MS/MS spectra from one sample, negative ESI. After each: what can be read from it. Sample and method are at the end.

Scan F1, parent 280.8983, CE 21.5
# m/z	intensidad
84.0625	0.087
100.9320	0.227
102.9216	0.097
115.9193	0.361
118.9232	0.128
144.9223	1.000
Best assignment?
Likely inorganic or metal-containing ion. Retention time: 1627 s.

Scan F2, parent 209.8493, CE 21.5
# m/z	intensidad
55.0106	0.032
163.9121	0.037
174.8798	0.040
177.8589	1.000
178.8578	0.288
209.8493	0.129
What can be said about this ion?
Likely inorganic or metal-containing ion. Retention time: 1627 s.

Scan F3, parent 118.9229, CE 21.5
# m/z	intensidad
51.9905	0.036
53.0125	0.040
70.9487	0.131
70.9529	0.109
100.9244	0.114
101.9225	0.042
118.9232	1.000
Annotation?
Likely inorganic or metal-containing ion. This scan alone may not settle the call. The spectrum may be mixed. Retention time: 1627 s.

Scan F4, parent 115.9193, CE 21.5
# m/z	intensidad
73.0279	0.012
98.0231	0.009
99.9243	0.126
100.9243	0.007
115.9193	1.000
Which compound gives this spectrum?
Likely inorganic or metal-containing ion. Retention time: 1627 s.

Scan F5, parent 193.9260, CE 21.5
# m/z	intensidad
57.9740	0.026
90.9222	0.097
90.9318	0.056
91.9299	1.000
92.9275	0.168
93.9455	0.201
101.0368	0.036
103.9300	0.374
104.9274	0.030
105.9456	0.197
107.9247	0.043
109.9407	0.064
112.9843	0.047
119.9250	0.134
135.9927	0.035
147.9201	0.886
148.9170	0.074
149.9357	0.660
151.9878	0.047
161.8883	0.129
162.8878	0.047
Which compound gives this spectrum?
Likely inorganic or metal-containing ion. Retention time: 1628 s.

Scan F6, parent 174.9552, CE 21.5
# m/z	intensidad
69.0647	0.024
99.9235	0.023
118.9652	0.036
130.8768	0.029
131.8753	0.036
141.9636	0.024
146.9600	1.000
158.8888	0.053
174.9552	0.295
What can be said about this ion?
Likely inorganic or metal-containing ion. Retention time: 1628 s.

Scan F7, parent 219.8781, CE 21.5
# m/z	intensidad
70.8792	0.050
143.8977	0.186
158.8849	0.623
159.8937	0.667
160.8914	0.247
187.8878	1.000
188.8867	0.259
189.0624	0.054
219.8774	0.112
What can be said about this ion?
Likely inorganic or metal-containing ion. Retention time: 1628 s.

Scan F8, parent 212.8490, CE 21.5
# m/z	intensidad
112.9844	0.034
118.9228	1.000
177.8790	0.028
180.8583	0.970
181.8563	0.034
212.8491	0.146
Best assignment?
Likely inorganic or metal-containing ion. The spectrum may be mixed. Retention time: 1628 s.

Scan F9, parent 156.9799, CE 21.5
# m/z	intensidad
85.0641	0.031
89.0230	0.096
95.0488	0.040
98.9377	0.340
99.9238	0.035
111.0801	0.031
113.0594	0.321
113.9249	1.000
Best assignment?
Likely inorganic or metal-containing ion. The spectrum may be mixed. Retention time: 1628 s.

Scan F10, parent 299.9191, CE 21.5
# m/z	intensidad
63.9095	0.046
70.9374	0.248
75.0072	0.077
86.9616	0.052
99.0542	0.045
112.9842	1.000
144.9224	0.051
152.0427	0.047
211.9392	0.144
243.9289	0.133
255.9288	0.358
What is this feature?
Likely inorganic or metal-containing ion. Retention time: 1628 s.

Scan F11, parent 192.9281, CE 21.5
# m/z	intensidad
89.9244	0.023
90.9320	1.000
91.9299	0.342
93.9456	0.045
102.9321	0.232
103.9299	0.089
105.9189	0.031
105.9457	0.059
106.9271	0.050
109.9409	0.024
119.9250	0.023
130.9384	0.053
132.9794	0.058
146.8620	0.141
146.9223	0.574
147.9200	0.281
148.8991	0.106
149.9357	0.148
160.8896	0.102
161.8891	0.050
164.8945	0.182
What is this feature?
Likely inorganic or metal-containing ion. Retention time: 1629 s.

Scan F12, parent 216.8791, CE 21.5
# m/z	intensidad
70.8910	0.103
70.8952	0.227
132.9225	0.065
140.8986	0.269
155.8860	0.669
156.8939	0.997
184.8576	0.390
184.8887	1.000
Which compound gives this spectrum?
Likely inorganic or metal-containing ion. Retention time: 1629 s.

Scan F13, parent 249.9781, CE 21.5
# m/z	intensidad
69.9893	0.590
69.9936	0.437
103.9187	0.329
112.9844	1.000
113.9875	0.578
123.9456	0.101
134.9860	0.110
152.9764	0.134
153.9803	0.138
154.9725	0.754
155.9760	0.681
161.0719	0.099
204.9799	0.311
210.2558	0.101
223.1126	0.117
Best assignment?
Likely inorganic or metal-containing ion. The spectrum may be mixed. Retention time: 1630 s.

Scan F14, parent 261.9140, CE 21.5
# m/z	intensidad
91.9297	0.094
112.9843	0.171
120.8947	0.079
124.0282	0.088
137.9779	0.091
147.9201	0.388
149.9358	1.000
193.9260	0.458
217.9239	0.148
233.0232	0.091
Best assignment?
Likely inorganic or metal-containing ion. Retention time: 1630 s.

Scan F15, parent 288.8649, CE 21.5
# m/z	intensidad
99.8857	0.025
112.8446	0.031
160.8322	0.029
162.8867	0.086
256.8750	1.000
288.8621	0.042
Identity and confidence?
Likely inorganic or metal-containing ion. Retention time: 1630 s.

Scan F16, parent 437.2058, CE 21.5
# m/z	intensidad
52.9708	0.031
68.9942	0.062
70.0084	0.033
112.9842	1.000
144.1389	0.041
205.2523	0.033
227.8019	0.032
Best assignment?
Best ion formula, uncertain: C23H30N2NaO5-. This ion alone may not settle the call. Retention time: 1630 s.

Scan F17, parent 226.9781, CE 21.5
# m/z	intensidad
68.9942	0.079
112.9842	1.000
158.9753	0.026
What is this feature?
Likely inorganic or metal-containing ion. This scan alone may not settle the call. Retention time: 1631 s.

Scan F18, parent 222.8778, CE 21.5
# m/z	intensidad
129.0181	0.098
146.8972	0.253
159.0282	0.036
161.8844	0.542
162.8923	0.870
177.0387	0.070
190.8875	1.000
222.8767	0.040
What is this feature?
Likely inorganic or metal-containing ion. Retention time: 1631 s.

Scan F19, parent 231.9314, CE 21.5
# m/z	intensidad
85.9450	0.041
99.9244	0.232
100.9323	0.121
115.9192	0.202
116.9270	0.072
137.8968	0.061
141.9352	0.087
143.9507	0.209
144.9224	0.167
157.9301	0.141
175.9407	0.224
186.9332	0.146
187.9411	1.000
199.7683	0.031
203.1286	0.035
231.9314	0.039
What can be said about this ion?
Likely inorganic or metal-containing ion. Retention time: 1631 s.

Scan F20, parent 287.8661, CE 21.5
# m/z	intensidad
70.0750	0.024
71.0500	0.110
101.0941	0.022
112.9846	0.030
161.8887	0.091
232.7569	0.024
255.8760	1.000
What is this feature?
Likely inorganic or metal-containing ion. This scan alone may not settle the call. Retention time: 1631 s.

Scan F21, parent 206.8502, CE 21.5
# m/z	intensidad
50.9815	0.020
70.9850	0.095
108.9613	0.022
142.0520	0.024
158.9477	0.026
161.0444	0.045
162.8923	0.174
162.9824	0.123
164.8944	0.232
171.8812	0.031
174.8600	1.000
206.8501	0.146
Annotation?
Likely inorganic or metal-containing ion. The spectrum may be mixed. Retention time: 1632 s.

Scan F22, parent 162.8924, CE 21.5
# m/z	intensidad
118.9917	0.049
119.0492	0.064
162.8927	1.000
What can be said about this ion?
Likely inorganic or metal-containing ion. This scan alone may not settle the call. The spectrum may be mixed. Retention time: 1632 s.

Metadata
Sample origin: Solanum lycopersicum
Acquired on: Thermo Q Exactive Plus Orbitrap
Strain: Moneymaker
Method: C30 reversed phase, negative mode
Extract: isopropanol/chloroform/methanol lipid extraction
Material: roots
Treatment: hypoxia (48 h waterlogging)
This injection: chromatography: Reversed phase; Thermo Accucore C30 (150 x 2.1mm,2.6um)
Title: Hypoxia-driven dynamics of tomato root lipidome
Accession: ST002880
